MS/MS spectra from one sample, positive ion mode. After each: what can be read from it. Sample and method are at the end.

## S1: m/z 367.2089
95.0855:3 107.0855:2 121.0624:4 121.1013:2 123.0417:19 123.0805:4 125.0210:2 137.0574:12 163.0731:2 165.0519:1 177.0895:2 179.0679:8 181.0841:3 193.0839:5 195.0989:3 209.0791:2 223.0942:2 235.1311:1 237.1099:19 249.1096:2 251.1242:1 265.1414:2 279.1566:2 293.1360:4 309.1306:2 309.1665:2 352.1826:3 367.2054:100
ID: Formula candidates: C18H32NaO6+ 0.10. Fragments with one fitting formula: 123.0805 C8H11O+, 121.1013 C9H13+, 107.0855 C8H11+, 95.0855 C7H11+. Observed at 628 s.

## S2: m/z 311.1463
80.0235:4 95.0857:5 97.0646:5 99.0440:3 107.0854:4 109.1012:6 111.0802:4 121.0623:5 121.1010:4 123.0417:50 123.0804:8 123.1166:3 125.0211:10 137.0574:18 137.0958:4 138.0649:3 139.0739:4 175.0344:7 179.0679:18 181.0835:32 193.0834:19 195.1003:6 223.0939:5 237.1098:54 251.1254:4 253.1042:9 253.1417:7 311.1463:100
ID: Ion C14H24NaO6+, likely [M+Na]+ of C14H24O6; structure open. Observed at 642 s.
Peaks: 95.0857 C7H11+; 97.0646 C6H9O+; 99.0440 C5H7O2+; 107.0854 C8H11+; 109.1012 C8H13+; 111.0802 C7H11O+; 121.0623 C6H10NaO+; 121.1010 C9H13+; 123.0417 C5H8NaO2+; 123.0804 C8H11O+; 123.1166 C9H15+; 125.0211 C4H6NaO3+; 137.0574 C6H10NaO2+; 137.0958 C9H13O+; 139.0739 C6H12NaO2+; 179.0679 C8H12NaO3+; 181.0835 C8H14NaO3+; 193.0834 C9H14NaO3+; 195.1003 C9H16NaO3+; 223.0939 C10H16NaO4+ (loss of C4H8O2); 237.1098 C11H18NaO4+ (loss of C3H6O2); 251.1254 C12H20NaO4+ (loss of C2H4O2); 253.1042 C11H18NaO5+ (loss of C3H6O); 253.1417 C12H22NaO4+ (loss of C2H2O2); 311.1463 precursor

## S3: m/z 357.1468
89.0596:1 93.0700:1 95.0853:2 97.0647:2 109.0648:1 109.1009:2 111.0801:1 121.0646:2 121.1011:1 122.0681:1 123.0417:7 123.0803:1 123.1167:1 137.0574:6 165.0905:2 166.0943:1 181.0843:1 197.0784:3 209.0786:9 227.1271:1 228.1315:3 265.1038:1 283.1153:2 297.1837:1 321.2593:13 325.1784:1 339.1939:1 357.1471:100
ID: Fragments with one fitting formula: 123.1167 C9H15+, 123.0803 C8H11O+, 121.1011 C9H13+, 121.0646 C8H9O+, 111.0801 C7H11O+, 109.1009 C8H13+, 109.0648 C7H9O+, 97.0647 C6H9O+, 95.0853 C7H11+, 93.0700 C7H9+, 89.0596 C4H9O2+. Observed at 629 s.

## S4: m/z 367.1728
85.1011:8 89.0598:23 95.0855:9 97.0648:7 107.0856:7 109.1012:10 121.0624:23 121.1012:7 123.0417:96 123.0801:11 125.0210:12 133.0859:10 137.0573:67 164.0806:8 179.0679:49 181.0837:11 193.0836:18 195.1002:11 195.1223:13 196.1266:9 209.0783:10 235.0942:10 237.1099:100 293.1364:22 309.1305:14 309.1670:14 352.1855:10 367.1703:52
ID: Ion C17H28NaO7+, likely [M+Na]+ of C17H28O7; structure open. Observed at 638 s.
Peaks: 85.1011 C6H13+; 89.0598 C4H9O2+; 95.0855 C7H11+; 97.0648 C6H9O+; 107.0856 C8H11+; 109.1012 C8H13+; 121.0624 C6H10NaO+; 121.1012 C9H13+; 123.0417 C5H8NaO2+; 123.0801 C8H11O+; 125.0210 C4H6NaO3+; 133.0859 C6H13O3+; 137.0573 C6H10NaO2+; 179.0679 C8H12NaO3+; 181.0837 C8H14NaO3+; 193.0836 C9H14NaO3+; 195.1002 C9H16NaO3+; 195.1223 C8H19O5+; 209.0783 C9H14NaO4+; 235.0942 C11H16NaO4+; 237.1099 C11H18NaO4+; 293.1364 C14H22NaO5+ (loss of C3H6O2); 309.1305 C14H22NaO6+ (loss of C3H6O); 309.1670 C15H26NaO5+ (loss of C2H2O2); 367.1703 precursor

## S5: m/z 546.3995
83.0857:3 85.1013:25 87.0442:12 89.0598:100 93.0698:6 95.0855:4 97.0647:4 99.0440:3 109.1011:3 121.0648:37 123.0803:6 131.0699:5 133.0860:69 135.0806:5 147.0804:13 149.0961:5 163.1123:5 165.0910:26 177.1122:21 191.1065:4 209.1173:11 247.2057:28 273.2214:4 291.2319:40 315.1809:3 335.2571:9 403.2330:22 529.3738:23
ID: Tentatively CCCCCCCCCc1ccc(OCCOCCOCCOCCOCCOCCOCCO)cc1 or a related isomer (C29H52O8, [M+NH4]+). Likely class: Benzene and substituted derivatives. Observed at 641 s.
Peaks: 85.1013 C6H13+; 87.0442 C4H7O2+; 93.0698 C7H9+; 97.0647 C6H9O+; 121.0648 C8H9O+; 123.0803 C8H11O+; 131.0699 C6H11O3+; 135.0806 C9H11O+; 147.0804 C10H11O+; 149.0961 C10H13O+; 163.1123 C11H15O+; 165.0910 C10H13O2+; 191.1065 C12H15O2+; 209.1173 C12H17O3+; 247.2057 C17H27O+; 291.2319 C19H31O2+; 403.2330 C20H35O8+; 529.3738 C29H53O8+ (loss of NH3)
Candidates for C29H52O8 [M+NH4]+, with the chance of each: 22% CCCCCCCCCc1ccc(OCCOCCOCCOCCOCCOCCOCCO)cc1; 18% CCCCCCC(C)(C)c1ccc(OCCOCCOCCOCCOCCOCCOCCO)cc1; 60% not listed

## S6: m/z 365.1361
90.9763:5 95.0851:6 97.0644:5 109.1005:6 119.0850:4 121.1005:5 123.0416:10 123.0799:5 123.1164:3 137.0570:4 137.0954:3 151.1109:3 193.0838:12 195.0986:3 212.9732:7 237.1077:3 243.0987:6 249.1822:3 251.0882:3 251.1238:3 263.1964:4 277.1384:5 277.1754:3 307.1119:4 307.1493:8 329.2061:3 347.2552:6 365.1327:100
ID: Fragments with one fitting formula: 123.1164 C9H15+, 95.0851 C7H11+. Observed at 629 s.

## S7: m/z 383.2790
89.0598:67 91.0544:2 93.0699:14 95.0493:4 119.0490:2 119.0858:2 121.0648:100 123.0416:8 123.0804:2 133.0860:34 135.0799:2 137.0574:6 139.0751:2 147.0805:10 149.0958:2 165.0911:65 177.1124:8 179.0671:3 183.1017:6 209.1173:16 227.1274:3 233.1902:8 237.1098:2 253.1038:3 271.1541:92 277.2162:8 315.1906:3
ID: Likely Triton X-45(n=4), CC(C)(C)CC(C)(C)c1ccc(OCCOCCOCCOCCO)cc1 (C22H38O5, [M+H]+). Likely class: Benzene and substituted derivatives. Observed at 627 s.
Peaks: 93.0699 C7H9+; 121.0648 C8H9O+; 147.0805 C10H11O+; 165.0911 C10H13O2+; 183.1017 C10H15O3+; 209.1173 C12H17O3+; 233.1902 C16H25O+ (*CCOc1ccc(C(C)(C)CC(C)(C)C)cc1); 271.1541 C14H23O5+ (*c1ccc(OCCOCCOCCOCCO)cc1); 277.2162 C18H29O2+ (*CCOCCOc1ccc(C(C)(C)CC(C)(C)C)cc1)
Candidates for C22H38O5 [M+H]+, with the chance of each: 76% Triton X-45(n=4), CC(C)(C)CC(C)(C)c1ccc(OCCOCCOCCOCCO)cc1; 24% not listed

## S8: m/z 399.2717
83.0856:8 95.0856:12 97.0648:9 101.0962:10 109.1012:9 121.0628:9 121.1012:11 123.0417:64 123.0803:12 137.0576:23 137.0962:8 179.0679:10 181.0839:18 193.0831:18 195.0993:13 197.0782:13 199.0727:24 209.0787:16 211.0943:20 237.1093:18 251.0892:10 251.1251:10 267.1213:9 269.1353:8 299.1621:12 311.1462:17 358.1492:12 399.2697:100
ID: Fragments with one fitting formula: 137.0962 C9H13O+, 123.0803 C8H11O+, 121.1012 C9H13+, 109.1012 C8H13+, 101.0962 C6H13O+, 97.0648 C6H9O+, 95.0856 C7H11+, 83.0856 C6H11+. Observed at 640 s.

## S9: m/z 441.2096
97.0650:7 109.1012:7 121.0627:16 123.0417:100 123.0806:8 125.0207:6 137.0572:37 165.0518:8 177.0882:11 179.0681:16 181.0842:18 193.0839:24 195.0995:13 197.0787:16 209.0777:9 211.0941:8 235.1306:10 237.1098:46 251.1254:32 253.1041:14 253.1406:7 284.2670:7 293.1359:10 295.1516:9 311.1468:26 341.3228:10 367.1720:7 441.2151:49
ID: Ion C20H34NaO9+, likely [M+Na]+ of C20H34O9; structure open. Observed at 646 s.
Peaks: 97.0650 C6H9O+; 109.1012 C8H13+; 121.0627 C6H10NaO+; 123.0417 C5H8NaO2+; 123.0806 C8H11O+; 125.0207 C4H6NaO3+; 137.0572 C6H10NaO2+; 165.0518 C7H10NaO3+; 177.0882 C9H14NaO2+; 179.0681 C8H12NaO3+; 181.0842 C8H14NaO3+; 193.0839 C9H14NaO3+; 195.0995 C9H16NaO3+; 197.0787 C8H14NaO4+; 209.0777 C9H14NaO4+; 211.0941 C9H16NaO4+; 235.1306 C12H20NaO3+; 237.1098 C11H18NaO4+; 251.1254 C12H20NaO4+; 253.1041 C11H18NaO5+; 253.1406 C12H22NaO4+; 293.1359 C14H22NaO5+; 295.1516 C14H24NaO5+; 311.1468 C14H24NaO6+; 367.1720 C17H28NaO7+ (loss of C3H6O2)

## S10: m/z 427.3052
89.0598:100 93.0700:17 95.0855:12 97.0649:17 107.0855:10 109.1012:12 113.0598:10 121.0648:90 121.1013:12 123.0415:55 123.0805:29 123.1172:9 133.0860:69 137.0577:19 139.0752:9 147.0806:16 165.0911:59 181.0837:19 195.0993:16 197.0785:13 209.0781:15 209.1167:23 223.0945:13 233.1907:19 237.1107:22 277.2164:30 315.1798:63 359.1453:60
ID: Tentatively CC(C)(C)CC(C)(C)c1ccc(OCCOCCOCCOCCOCCO)cc1 or a related isomer (C24H42O6, [M+H]+). Observed at 627 s.
Peaks: 93.0700 C7H9+; 95.0855 C7H11+; 97.0649 C6H9O+; 107.0855 C8H11+; 109.1012 C8H13+; 113.0598 C6H9O2+; 121.0648 C8H9O+; 121.1013 C9H13+; 123.0805 C8H11O+; 123.1172 C9H15+; 139.0752 C8H11O2+; 147.0806 C10H11O+; 165.0911 C10H13O2+; 209.1167 C12H17O3+; 233.1907 C16H25O+; 277.2164 C18H29O2+; 315.1798 C16H27O6+
Candidates for C24H42O6 [M+H]+, with the chance of each: 27% CC(C)(C)CC(C)(C)c1ccc(OCCOCCOCCOCCOCCO)cc1; 3% CCCCCCCCc1ccc(OCCOCCOCCOCCOCCO)cc1; 70% not listed

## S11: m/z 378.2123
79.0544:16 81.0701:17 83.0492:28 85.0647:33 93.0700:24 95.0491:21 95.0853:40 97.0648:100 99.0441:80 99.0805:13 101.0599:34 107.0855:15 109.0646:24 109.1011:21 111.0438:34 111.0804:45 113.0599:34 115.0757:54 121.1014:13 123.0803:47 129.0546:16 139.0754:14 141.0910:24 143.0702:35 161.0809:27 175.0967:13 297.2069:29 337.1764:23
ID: Ion formula probably C17H32NO8+. Observed at 636 s.
Peaks: 79.0544 C6H7+; 81.0701 C6H9+; 83.0492 C5H7O+; 85.0647 C5H9O+; 93.0700 C7H9+; 95.0491 C6H7O+; 95.0853 C7H11+; 97.0648 C6H9O+; 99.0441 C5H7O2+; 99.0805 C6H11O+; 101.0599 C5H9O2+; 107.0855 C8H11+; 109.0646 C7H9O+; 109.1011 C8H13+; 111.0438 C6H7O2+; 111.0804 C7H11O+; 113.0599 C6H9O2+; 115.0757 C6H11O2+; 121.1014 C9H13+; 123.0803 C8H11O+; 129.0546 C6H9O3+; 139.0754 C8H11O2+; 141.0910 C8H13O2+; 143.0702 C7H11O3+; 161.0809 C7H13O4+; 175.0967 C8H15O4+

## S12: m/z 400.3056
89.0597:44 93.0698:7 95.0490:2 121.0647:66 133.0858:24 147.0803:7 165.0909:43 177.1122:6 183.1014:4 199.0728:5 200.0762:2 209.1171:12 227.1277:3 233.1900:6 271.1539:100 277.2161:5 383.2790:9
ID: Likely Triton X-45(n=4), CC(C)(C)CC(C)(C)c1ccc(OCCOCCOCCOCCO)cc1 (C22H38O5, [M+NH4]+). Likely class: Benzene and substituted derivatives. Observed at 626 s.
Peaks: 93.0698 C7H9+; 121.0647 C8H9O+; 147.0803 C10H11O+; 165.0909 C10H13O2+; 183.1014 C10H15O3+; 209.1171 C12H17O3+; 271.1539 C14H23O5+ (*c1ccc(OCCOCCOCCOCCO)cc1); 383.2790 C22H39O5+ (loss of NH3)
Candidates for C22H38O5 [M+NH4]+, with the chance of each: 79% Triton X-45(n=4), CC(C)(C)CC(C)(C)c1ccc(OCCOCCOCCOCCO)cc1; 21% not listed

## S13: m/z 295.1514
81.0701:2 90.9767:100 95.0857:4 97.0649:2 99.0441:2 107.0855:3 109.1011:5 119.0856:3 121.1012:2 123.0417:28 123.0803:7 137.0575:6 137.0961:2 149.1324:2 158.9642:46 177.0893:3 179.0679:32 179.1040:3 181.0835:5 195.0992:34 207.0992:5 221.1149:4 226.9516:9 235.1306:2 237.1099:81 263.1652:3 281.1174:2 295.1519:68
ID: Ion formula probably C14H24NaO5+. Observed at 628 s.
Peaks: 109.1011 C8H13+; 123.0417 C5H8NaO2+; 123.0803 C8H11O+; 137.0575 C6H10NaO2+; 179.0679 C8H12NaO3+; 181.0835 C8H14NaO3+; 195.0992 C9H16NaO3+; 207.0992 C10H16NaO3+ (loss of C4H8O2); 221.1149 C11H18NaO3+ (loss of C3H6O2); 237.1099 C11H18NaO4+ (loss of C3H6O); 295.1519 precursor

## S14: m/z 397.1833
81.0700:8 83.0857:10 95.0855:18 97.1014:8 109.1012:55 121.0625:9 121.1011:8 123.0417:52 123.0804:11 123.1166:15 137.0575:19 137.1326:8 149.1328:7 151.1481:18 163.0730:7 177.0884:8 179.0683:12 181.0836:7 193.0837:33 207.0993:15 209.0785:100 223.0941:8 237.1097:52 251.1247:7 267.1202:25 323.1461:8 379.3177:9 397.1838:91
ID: Ion C18H30NaO8+, likely [M+Na]+ of C18H30O8; structure open. Observed at 651 s.
Peaks: 81.0700 C6H9+; 83.0857 C6H11+; 95.0855 C7H11+; 97.1014 C7H13+; 109.1012 C8H13+; 121.0625 C6H10NaO+; 121.1011 C9H13+; 123.0417 C5H8NaO2+; 123.0804 C8H11O+; 123.1166 C9H15+; 137.0575 C6H10NaO2+; 137.1326 C10H17+; 149.1328 C11H17+; 151.1481 C11H19+; 163.0730 C8H12NaO2+; 177.0884 C9H14NaO2+; 179.0683 C8H12NaO3+; 181.0836 C8H14NaO3+; 193.0837 C9H14NaO3+; 207.0993 C10H16NaO3+; 209.0785 C9H14NaO4+; 223.0941 C10H16NaO4+; 237.1097 C11H18NaO4+; 251.1247 C12H20NaO4+; 267.1202 C12H20NaO5+; 323.1461 C15H24NaO6+ (loss of C3H6O2); 397.1838 precursor

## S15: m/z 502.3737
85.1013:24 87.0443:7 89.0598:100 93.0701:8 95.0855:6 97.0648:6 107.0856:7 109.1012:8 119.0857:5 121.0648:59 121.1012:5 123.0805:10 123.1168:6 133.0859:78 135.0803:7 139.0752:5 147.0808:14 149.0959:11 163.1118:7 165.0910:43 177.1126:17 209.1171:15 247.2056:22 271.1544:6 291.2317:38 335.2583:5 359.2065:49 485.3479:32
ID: Tentatively CCCCCCCCCc1ccc(OCCOCCOCCOCCOCCOCCO)cc1 or a related isomer (C27H48O7, [M+NH4]+). Likely class: Benzene and substituted derivatives. Observed at 643 s.
Peaks: 85.1013 C6H13+; 87.0443 C4H7O2+; 93.0701 C7H9+; 95.0855 C7H11+; 97.0648 C6H9O+; 107.0856 C8H11+; 109.1012 C8H13+; 119.0857 C9H11+; 121.0648 C8H9O+; 121.1012 C9H13+; 123.0805 C8H11O+; 123.1168 C9H15+; 135.0803 C9H11O+; 139.0752 C8H11O2+; 147.0808 C10H11O+; 149.0959 C10H13O+; 163.1118 C11H15O+; 165.0910 C10H13O2+; 209.1171 C12H17O3+; 247.2056 C17H27O+; 271.1544 C14H23O5+; 359.2065 C18H31O7+; 485.3479 C27H49O7+ (loss of NH3)
Candidates for C27H48O7 [M+NH4]+, with the chance of each: 21% CCCCCCC(C)(C)c1ccc(OCCOCCOCCOCCOCCOCCO)cc1; 14% CCCCCCCCCc1ccc(OCCOCCOCCOCCOCCOCCO)cc1; 65% not listed

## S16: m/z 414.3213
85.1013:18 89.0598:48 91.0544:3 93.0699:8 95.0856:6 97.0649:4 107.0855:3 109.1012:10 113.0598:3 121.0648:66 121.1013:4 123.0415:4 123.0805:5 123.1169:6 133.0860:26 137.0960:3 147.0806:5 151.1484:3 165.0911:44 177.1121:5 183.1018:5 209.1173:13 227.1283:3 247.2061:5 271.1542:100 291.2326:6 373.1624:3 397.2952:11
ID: Ion C23H44NO5+, likely [M+NH4]+ of C23H40O5; structure open. Observed at 645 s.
Peaks: 85.1013 C6H13+; 93.0699 C7H9+; 95.0856 C7H11+; 97.0649 C6H9O+; 109.1012 C8H13+; 121.0648 C8H9O+; 123.0805 C8H11O+; 123.1169 C9H15+; 147.0806 C10H11O+; 165.0911 C10H13O2+; 183.1018 C10H15O3+; 209.1173 C12H17O3+; 271.1542 C14H23O5+; 397.2952 C23H41O5+ (loss of NH3)
Candidates for C23H40O5 [M+NH4]+, with the chance of each: 30% CCCCCCC(C)(C)c1ccc(OCCOCCOCCOCCO)cc1; 70% not listed

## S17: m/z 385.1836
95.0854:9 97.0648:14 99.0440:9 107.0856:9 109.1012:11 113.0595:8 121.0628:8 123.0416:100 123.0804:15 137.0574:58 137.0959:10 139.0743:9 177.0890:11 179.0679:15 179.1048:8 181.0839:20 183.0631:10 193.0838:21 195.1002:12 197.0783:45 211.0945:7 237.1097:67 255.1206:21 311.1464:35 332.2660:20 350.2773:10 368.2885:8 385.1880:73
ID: Formula candidates: C17H30NaO8+ 0.27. Fragments with one fitting formula: 137.0959 C9H13O+, 123.0804 C8H11O+, 113.0595 C6H9O2+, 109.1012 C8H13+, 107.0856 C8H11+, 99.0440 C5H7O2+, 97.0648 C6H9O+, 95.0854 C7H11+. Observed at 632 s.

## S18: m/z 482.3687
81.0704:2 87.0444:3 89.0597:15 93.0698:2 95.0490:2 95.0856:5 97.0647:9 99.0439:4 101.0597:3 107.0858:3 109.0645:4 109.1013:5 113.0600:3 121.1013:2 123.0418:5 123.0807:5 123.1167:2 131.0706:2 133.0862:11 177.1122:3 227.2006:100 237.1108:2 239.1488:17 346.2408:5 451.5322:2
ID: Tentatively CCCCCCCCCCCC(=O)OCCOCCOCCOCCOCCOCCO or a related isomer (C24H48O8, [M+NH4]+). Likely class: Fatty Acyls. Observed at 639 s.
Peaks: 89.0597 C4H9O2+; 95.0856 C7H11+; 97.0647 C6H9O+; 109.0645 C7H9O+; 109.1013 C8H13+; 123.0807 C8H11O+; 133.0862 C6H13O3+; 227.2006 C14H27O2+; 239.1488 C10H23O6+
Candidates for C24H48O8 [M+NH4]+, with the chance of each: 56% CCCCCCCCCCCC(=O)OCCOCCOCCOCCOCCOCCO; 44% not listed

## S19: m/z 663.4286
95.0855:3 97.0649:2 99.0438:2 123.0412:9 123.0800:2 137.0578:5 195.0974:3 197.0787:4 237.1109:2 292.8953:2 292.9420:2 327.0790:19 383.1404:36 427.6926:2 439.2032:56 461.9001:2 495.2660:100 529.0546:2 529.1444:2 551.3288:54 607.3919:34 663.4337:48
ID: Ion formula C32H64NaO12+; adduct and structure open. This ion alone may not settle the call. Much of the strong signal is not assigned to this ion. Observed at 635 s.

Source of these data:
Source given for the study: environmental samples
Acquired on: Q Exactive
This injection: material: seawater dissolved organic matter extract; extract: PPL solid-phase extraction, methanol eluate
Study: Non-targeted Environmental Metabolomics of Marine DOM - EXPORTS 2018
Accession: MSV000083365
